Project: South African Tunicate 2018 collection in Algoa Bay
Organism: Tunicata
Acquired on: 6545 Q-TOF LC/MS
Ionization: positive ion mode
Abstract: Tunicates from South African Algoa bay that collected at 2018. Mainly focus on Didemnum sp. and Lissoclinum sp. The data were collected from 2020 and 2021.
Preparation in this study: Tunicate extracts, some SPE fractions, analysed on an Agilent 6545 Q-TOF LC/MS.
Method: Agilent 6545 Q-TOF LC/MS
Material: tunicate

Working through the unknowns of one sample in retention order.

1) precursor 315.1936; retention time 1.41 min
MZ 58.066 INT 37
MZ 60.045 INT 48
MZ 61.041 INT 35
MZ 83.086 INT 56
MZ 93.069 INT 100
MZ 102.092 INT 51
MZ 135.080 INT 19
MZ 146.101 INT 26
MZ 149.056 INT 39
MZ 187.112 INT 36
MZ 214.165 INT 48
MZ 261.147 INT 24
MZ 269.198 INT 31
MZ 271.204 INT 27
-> Losses from the precursor: CO2 to 271.204. Fragments with one fitting formula: 102.092 C5H12NO+, 93.069 C7H9+, 83.086 C6H11+, 60.045 C2H6NO+, 58.066 C3H8N+.

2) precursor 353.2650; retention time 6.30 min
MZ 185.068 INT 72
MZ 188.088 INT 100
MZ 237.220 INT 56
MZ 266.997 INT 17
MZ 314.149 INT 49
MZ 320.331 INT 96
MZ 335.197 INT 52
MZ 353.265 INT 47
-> Ion formula probably C19H38NaO4+. This ion alone may not settle the call. Some main peaks are unassigned, so the spectrum may be mixed.

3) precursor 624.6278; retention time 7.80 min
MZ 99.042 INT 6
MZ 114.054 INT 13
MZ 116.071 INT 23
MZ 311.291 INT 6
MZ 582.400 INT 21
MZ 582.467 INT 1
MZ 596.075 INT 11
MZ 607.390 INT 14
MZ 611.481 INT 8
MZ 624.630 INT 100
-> Ion formula probably C40H82NO3+. This scan alone may not settle the call.

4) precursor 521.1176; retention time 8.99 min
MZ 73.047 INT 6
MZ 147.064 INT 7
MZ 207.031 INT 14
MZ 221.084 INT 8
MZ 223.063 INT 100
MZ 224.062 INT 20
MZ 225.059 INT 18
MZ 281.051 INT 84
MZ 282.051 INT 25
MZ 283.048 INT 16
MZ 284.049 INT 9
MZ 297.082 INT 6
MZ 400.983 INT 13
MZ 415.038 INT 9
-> Likely siloxane background ion.

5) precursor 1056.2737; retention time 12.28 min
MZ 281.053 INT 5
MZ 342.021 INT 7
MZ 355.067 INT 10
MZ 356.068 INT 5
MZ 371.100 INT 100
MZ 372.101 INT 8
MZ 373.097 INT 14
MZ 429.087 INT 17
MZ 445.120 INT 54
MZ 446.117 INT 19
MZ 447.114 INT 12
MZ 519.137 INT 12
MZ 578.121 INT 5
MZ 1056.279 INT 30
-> Likely siloxane background ion. This scan alone may not settle the call.

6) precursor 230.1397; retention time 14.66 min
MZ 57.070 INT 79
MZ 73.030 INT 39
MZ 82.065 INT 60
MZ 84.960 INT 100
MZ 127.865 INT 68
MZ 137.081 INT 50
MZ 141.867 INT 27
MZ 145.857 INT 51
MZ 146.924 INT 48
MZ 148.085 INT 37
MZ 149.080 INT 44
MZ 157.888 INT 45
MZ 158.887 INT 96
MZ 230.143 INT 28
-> Ion formula probably C12H16N5+. The call may need more than this one scan. Some main peaks are unassigned, so the spectrum may be mixed.
